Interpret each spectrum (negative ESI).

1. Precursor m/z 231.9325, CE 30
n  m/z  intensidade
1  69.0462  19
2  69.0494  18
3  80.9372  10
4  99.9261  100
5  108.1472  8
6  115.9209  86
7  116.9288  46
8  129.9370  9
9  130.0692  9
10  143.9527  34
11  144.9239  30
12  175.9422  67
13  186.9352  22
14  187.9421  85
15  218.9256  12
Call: Likely inorganic or metal-containing ion. Confidence 0.80. Retention 12.9 min.

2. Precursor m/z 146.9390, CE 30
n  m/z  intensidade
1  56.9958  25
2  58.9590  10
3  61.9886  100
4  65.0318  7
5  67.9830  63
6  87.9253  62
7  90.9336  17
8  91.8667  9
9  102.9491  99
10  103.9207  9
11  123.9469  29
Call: Likely inorganic or metal-containing ion. Confidence 0.80. Retention 13.3 min.

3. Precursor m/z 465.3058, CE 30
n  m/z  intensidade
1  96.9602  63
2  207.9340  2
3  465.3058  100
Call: [M-H]- of C27H46O4S; a weak lead is cholesterol sulfate, CC(C)CCCC(C)C1CCC2C3CC=C4CC(OS(=O)(=O)O)CCC4(C)C3CCC12C or something close to it. Class: Steroids and steroid derivatives. Confidence 0.63. Retention 13.3 min.
Ranked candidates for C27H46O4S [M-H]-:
- cholesterol sulfate, CC(C)CCCC(C)C1CCC2C3CC=C4CC(OS(=O)(=O)O)CCC4(C)C3CCC12C, p=48%
- CC(CCC(C)(C)C)C1CCC2C3CC=C4CC(OS(=O)(=O)O)CCC4(C)C3CCC12C, p=5%
- 5a-cholest-7-en-3b-ol sulfate, CC(C)CCCC(C)C1CCC2C3=CCC4CC(OS(=O)(=O)O)CCC4(C)C3CCC21C, p=4%
- CC(C)CCCC(C)C1CC2C3CC=C4CC(OS(=O)(=O)O)CCC4(C)C3CCC2(C)C1, p=4%
- not listed, p=39%
Peak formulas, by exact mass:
- 465.3058 precursor
- 96.9602 HO4S-

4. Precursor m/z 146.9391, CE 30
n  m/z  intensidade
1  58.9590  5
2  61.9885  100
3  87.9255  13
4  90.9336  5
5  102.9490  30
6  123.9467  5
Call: Likely inorganic or metal-containing ion. Confidence 0.80. Retention 13.1 min.

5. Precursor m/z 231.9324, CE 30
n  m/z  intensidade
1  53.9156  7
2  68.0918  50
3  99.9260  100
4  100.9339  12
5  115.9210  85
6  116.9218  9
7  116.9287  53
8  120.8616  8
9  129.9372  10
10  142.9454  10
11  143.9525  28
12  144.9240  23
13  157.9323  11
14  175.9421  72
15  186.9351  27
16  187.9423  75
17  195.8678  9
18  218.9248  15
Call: Likely inorganic or metal-containing ion. Confidence 0.80. Retention 12.7 min.

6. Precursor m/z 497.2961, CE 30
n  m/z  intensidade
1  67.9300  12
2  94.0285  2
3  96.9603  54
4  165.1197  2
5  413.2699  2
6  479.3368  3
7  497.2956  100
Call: Ion formula probably C27H45O6S-. This scan alone may not settle the call. Confidence 0.74. Retention 12.7 min.
Ranked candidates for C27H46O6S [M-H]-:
- CC(C)CCCC(CO)C1CCC2C3CC=C4C(O)C(OS(=O)(=O)O)CCC4(C)C3CCC12C, p=5%
- CC(C)C(CCC(C)C1CCC2C3C(O)CC4CC(=O)CCC4(C)C3CCC12C)OS(=O)(=O)O (in silico), p=4%
- CC(C)CCCC(COS(=O)(=O)O)C1CCC2C3CC=C4C(O)C(O)CCC4(C)C3CCC12C, p=3%
- not listed, p=88%
Peak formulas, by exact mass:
- 497.2956 precursor
- 96.9603 HO4S-

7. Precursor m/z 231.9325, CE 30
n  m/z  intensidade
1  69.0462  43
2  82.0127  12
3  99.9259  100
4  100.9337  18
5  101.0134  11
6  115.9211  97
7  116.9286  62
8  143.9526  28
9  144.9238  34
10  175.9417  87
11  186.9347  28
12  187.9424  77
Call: Likely inorganic or metal-containing ion. Confidence 0.80. Retention 13.7 min.

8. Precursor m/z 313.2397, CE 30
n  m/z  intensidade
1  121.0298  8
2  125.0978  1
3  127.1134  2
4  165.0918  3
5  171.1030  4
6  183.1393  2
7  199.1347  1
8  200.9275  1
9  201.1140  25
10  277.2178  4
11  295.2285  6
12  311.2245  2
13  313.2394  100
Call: Likely the lipid FA 18:1;O2 (C18H34O4, [M-H]-). Retention 12.7 min.

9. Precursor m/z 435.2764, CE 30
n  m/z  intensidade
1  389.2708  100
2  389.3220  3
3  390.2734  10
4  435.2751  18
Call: Ion formula C25H39O6-; adduct and structure open. This scan alone may not settle the call. Confidence 0.94. Retention 12.7 min.
Peak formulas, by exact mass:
- 435.2751 precursor
- 389.2708 C24H37O4- (CH2O2 lost)

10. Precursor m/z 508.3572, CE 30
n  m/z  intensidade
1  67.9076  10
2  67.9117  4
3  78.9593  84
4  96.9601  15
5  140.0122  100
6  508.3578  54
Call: [M-H]- of C29H52NO4P; best candidate, uncertain: CC(C)CCCC(C)C1CCC2C3CC=C4CC(OP(=O)(O)OCCN)CCC4(C)C3CCC12C. This scan alone may not settle the call. Confidence 0.53. Retention 13.7 min.
Ranked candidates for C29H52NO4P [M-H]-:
- CC(C)CCCC(C)C1CCC2C3CC=C4CC(OP(=O)(O)OCCN)CCC4(C)C3CCC12C, p=53%
- not listed, p=47%
Peak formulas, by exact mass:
- 508.3578 precursor
- 140.0122 C2H7NO4P-
- 78.9593 O3P-

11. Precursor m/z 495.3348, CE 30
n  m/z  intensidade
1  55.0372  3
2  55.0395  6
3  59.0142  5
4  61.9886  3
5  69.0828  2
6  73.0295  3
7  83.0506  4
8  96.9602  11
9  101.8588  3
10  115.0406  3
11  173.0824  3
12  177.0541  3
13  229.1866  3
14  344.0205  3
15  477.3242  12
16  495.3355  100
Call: Neutral losses: H2O to 477.3242. No confident formula. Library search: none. Retention 12.8 min.

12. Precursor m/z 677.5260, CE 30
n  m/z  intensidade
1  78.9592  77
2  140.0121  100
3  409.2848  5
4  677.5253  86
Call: Likely the lipid PE-Cer 34:0;O3 (C36H75N2O7P, [M-H]-). Confidence 0.72. Retention 13.0 min.
Peak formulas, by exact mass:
- 677.5253 precursor
- 409.2848 C19H42N2O5P-
- 140.0121 C2H7NO4P-
- 78.9592 O3P-

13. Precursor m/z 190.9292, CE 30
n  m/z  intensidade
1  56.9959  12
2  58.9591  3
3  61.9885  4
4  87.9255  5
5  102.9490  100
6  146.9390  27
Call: Likely inorganic or metal-containing ion. Confidence 0.80. Retention 13.6 min.

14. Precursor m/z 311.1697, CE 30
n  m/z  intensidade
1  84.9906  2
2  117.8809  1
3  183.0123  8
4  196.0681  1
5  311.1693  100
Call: [M-H]- of C17H28O3S; a weak lead is 4-undecylbenzenesulfonic acid, CCCCCCCCCCCc1ccc(S(=O)(=O)O)cc1 or something close to it. This scan alone may not settle the call. Confidence 0.60. Retention 13.8 min.
Ranked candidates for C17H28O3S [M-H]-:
- 4-undecylbenzenesulfonic acid, CCCCCCCCCCCc1ccc(S(=O)(=O)O)cc1, p=60%
- 4-undecan-3-ylbenzenesulfonic acid, CCCCCCCCC(CC)c1ccc(S(=O)(=O)O)cc1, p=3%
- not listed, p=37%
Peak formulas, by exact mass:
- 311.1693 precursor
- 183.0123 C8H7O3S-

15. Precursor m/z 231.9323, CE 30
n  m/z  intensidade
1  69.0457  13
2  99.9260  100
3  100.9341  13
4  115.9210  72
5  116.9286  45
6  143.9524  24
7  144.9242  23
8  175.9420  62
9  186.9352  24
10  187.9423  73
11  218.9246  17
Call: Likely inorganic or metal-containing ion. Confidence 0.80. Retention 13.4 min.

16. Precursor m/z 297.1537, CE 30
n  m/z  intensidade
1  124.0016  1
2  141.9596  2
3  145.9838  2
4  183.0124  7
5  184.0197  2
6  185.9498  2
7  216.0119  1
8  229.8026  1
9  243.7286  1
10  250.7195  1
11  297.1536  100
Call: Ion formula C16H25O3S-; adduct and structure open. This scan alone may not settle the call. Retention 13.5 min.

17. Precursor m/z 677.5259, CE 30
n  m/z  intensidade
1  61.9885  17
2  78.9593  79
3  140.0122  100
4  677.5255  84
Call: Ion formula probably C36H74N2O7P-. Confidence 0.54. Retention 13.6 min.
Peak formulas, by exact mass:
- 677.5255 precursor
- 140.0122 C2H7NO4P-
- 78.9593 O3P-

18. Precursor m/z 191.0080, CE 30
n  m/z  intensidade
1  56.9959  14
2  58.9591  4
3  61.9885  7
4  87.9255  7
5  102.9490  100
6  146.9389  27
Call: Ion formula probably C6H4N2NaO4-. Another ion of the same compound would help confirm this. Some main peaks are unassigned, so the spectrum may be mixed. The spectrum may be mixed. Retention 13.6 min.

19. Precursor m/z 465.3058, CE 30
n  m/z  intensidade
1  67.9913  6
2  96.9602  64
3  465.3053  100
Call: [M-H]- of C27H46O4S; best candidate, uncertain: cholesterol sulfate, CC(C)CCCC(C)C1CCC2C3CC=C4CC(OS(=O)(=O)O)CCC4(C)C3CCC12C. Class: Steroids and steroid derivatives. Confidence 0.53. Retention 12.8 min.
Ranked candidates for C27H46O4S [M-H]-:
- cholesterol sulfate, CC(C)CCCC(C)C1CCC2C3CC=C4CC(OS(=O)(=O)O)CCC4(C)C3CCC12C, p=53%
- 5a-cholest-7-en-3b-ol sulfate, CC(C)CCCC(C)C1CCC2C3=CCC4CC(OS(=O)(=O)O)CCC4(C)C3CCC21C, p=4%
- not listed, p=43%
Peak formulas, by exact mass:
- 465.3053 precursor
- 96.9602 HO4S-

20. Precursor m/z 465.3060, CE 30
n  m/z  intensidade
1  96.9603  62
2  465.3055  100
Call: [M-H]- of C27H46O4S; best candidate, uncertain: cholesterol sulfate, CC(C)CCCC(C)C1CCC2C3CC=C4CC(OS(=O)(=O)O)CCC4(C)C3CCC12C. Confidence 0.61. Retention 13.1 min.
Ranked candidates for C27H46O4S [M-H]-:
- cholesterol sulfate, CC(C)CCCC(C)C1CCC2C3CC=C4CC(OS(=O)(=O)O)CCC4(C)C3CCC12C, p=61%
- not listed, p=39%
Peak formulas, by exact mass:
- 465.3055 precursor
- 96.9603 HO4S-

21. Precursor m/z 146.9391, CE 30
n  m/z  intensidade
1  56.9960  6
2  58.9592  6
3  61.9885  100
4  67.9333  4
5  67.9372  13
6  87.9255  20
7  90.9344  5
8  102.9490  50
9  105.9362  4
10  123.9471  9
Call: Likely inorganic or metal-containing ion. This scan alone may not settle the call. Confidence 0.77. Retention 12.8 min.

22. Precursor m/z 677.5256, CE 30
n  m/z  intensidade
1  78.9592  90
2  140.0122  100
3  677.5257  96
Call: Likely the lipid PE-Cer 34:0;O3 (C36H75N2O7P, [M-H]-). Confidence 0.82. Retention 12.7 min.
Peak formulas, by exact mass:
- 677.5257 precursor
- 140.0122 C2H7NO4P-
- 78.9592 O3P-

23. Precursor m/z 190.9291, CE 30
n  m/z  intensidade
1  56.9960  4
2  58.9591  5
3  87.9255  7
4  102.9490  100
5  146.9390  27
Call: Likely inorganic or metal-containing ion. Confidence 0.80. Retention 12.8 min.

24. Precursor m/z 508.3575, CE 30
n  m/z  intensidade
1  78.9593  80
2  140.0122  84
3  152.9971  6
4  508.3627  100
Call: Tentative formulas, best first: C29H51NO4P- (score 0.16, explains 62%). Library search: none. Retention 13.2 min.

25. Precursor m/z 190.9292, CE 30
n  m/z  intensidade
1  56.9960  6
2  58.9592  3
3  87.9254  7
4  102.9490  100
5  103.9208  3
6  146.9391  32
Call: Likely inorganic or metal-containing ion. Confidence 0.80. Retention 13.3 min.

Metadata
Instrument: Thermo Scientific Q Exactive Plus
